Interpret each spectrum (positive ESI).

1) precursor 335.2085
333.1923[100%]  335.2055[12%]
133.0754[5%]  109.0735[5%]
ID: Small ions: 133.0754 C8H9N2+. Ranked ion formulas (unconfirmed): C17H27N4O3+ (42% of fragment height). Retention 284 s.

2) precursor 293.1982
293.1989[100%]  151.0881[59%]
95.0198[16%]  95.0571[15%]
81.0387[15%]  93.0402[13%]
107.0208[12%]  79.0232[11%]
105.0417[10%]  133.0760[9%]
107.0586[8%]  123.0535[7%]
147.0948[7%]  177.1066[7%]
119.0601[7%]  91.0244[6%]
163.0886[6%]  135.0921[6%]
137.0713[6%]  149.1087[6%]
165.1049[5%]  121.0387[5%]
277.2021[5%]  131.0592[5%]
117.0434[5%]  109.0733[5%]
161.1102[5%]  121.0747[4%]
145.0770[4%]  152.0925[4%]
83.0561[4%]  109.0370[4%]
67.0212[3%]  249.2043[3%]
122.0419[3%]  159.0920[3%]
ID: Small ions: 159.0920 C10H11N2+, 137.0713 C7H9N2O+, 135.0921 C8H11N2+, 133.0760 C8H9N2+, 119.0601 C7H7N2+. Retention 291 s.

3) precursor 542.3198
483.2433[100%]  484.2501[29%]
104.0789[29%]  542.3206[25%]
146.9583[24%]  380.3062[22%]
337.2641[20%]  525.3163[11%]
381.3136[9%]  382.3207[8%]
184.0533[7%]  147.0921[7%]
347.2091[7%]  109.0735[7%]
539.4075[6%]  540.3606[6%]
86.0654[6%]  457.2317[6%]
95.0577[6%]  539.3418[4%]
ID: Precursor loses C3H9N to 483.2433. Small ions: 147.0921 C9H11N2+. Retention 293 s.

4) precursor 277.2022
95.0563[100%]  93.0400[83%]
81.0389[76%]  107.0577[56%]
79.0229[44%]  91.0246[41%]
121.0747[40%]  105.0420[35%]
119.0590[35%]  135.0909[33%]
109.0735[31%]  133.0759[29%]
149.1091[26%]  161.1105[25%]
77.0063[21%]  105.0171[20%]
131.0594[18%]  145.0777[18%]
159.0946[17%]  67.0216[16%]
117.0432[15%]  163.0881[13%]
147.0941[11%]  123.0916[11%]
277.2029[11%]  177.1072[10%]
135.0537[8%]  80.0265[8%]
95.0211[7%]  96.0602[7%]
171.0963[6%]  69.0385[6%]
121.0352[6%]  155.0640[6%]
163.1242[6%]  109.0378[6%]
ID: Small ions: 135.0909 C8H11N2+, 133.0759 C8H9N2+, 123.0916 C7H11N2+. Retention 296 s.

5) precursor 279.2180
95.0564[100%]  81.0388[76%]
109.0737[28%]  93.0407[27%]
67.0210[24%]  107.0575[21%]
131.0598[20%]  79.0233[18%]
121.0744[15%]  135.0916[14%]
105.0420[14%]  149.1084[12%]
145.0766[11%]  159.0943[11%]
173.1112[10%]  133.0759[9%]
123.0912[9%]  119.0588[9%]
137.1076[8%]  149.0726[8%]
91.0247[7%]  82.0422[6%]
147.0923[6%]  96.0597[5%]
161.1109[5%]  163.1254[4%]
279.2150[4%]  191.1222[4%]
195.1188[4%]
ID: Small ions: 137.1076 C8H13N2+, 135.0916 C8H11N2+, 133.0759 C8H9N2+, 123.0912 C7H11N2+. Retention 300 s.

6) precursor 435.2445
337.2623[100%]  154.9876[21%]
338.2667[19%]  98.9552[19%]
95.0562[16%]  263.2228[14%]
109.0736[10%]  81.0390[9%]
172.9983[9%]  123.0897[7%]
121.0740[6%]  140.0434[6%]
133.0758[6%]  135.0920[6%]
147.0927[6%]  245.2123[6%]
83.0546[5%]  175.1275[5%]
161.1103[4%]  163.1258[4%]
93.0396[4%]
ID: Small ions: 135.0920 C8H11N2+, 133.0758 C8H9N2+. Retention 300 s.

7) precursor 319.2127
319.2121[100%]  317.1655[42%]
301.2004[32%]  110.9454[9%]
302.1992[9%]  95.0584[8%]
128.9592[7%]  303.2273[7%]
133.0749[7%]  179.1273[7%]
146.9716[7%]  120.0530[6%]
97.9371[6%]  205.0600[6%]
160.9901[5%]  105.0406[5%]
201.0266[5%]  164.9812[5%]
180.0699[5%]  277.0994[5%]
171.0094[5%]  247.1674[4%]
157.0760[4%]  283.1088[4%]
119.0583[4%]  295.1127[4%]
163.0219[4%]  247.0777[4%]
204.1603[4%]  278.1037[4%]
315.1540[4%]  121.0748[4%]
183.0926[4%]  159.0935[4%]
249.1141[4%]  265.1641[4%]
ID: Precursor loses H2O to 301.2004. Small ions: 157.0760 C10H9N2+. Retention 302 s.

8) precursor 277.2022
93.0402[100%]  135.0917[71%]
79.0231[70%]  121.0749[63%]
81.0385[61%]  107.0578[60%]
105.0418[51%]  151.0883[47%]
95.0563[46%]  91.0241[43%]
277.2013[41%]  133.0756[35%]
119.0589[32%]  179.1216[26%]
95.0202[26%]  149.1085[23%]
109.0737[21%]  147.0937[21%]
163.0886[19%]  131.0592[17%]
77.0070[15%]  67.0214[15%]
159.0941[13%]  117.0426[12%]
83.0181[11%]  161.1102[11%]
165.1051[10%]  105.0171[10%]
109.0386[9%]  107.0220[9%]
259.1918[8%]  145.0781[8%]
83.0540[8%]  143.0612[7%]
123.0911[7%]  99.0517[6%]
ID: Small ions: 135.0917 C8H11N2+, 133.0756 C8H9N2+, 123.0911 C7H11N2+. Retention 308 s.

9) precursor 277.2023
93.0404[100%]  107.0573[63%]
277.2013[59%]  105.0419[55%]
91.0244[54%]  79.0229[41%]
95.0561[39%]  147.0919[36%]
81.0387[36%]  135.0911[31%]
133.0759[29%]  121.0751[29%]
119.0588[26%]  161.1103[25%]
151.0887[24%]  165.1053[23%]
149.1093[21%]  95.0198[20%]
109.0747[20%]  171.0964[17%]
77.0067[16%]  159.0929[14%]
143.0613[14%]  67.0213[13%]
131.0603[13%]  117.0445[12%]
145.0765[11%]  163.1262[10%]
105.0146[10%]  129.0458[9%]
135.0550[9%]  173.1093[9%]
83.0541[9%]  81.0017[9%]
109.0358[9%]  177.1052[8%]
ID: Small ions: 147.0919 C9H11N2+, 145.0765 C9H9N2+, 135.0911 C8H11N2+, 133.0759 C8H9N2+, 131.0603 C8H7N2+, 117.0445 C7H5N2+. Retention 310 s.

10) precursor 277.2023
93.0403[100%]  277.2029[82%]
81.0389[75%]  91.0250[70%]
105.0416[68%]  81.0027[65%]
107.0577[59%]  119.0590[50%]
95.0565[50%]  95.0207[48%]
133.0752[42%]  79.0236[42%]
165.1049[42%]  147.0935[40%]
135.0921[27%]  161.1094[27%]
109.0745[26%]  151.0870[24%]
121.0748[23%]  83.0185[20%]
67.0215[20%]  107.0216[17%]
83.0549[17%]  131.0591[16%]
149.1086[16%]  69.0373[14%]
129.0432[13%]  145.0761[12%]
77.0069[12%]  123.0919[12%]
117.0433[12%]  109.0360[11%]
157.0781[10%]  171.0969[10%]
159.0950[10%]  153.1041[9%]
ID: Small ions: 151.0870 C8H11N2O+, 145.0761 C9H9N2+, 135.0921 C8H11N2+, 133.0752 C8H9N2+, 123.0919 C7H11N2+. Retention 313 s.

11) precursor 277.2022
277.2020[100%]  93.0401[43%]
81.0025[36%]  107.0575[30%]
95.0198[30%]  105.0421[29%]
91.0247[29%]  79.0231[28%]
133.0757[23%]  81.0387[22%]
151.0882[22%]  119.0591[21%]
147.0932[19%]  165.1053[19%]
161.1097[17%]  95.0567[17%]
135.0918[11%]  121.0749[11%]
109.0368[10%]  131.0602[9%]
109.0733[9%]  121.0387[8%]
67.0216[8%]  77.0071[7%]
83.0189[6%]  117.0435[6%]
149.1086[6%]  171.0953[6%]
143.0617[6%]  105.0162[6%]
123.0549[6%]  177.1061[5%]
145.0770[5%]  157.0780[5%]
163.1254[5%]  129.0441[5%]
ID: Small ions: 135.0918 C8H11N2+, 133.0757 C8H9N2+, 131.0602 C8H7N2+. Retention 314 s.

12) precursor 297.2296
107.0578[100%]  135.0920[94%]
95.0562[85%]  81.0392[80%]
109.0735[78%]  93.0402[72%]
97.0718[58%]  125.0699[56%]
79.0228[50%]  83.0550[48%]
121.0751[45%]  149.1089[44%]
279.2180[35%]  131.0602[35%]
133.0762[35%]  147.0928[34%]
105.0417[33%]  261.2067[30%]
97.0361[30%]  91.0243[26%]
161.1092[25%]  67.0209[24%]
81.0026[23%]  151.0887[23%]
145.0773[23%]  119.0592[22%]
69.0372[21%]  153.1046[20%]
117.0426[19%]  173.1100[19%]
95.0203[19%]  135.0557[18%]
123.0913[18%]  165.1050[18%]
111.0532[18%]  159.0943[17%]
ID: Precursor loses H2O to 279.2180, 2 H2O to 261.2067. Small ions: 135.0920 C8H11N2+, 133.0762 C8H9N2+, 123.0913 C7H11N2+, 121.0751 C7H9N2+. Retention 320 s.

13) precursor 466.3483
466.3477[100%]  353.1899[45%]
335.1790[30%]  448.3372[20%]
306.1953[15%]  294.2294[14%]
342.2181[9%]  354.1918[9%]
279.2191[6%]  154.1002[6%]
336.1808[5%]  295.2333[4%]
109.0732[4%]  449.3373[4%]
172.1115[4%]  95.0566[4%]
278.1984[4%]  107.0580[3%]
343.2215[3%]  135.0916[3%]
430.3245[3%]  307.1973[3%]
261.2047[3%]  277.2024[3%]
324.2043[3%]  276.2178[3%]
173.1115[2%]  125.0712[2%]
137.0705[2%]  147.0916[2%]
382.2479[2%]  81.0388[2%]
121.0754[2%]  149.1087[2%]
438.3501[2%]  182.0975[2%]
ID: Precursor loses H2O to 448.3372. Small ions: 172.1115 C12H14N+, 135.0916 C8H11N2+, 125.0712 C6H9N2O+. Retention 320 s.

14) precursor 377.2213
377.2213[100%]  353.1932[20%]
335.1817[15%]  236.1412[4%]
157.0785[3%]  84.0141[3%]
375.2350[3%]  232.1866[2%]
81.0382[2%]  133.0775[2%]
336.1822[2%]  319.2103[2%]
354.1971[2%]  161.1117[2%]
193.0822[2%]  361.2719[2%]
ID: Ion formula probably C22H30N2NaO2+. This ion alone may not settle the call. Retention 321 s.

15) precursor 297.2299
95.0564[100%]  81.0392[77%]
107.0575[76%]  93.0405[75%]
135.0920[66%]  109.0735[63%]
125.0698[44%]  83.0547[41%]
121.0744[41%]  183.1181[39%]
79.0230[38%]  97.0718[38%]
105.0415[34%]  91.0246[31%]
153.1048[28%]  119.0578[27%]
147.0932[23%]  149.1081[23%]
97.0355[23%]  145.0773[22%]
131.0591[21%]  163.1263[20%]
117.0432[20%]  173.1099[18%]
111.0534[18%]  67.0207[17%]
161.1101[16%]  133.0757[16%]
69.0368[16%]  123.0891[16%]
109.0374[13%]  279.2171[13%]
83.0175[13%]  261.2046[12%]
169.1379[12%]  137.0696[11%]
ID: Small ions: 135.0920 C8H11N2+, 133.0757 C8H9N2+. Retention 323 s.

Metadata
Source given for the study: Several mushrooms species
Instrument: impact HD
Run details: extract: methanol; material: mushroom fruiting body tissue; setting: wild collected, mushroom festival, rural
Title: Mount Pisgah Mushrooms 2019 Samples
Tags: Mushrooms, Mount Pisgah
Repository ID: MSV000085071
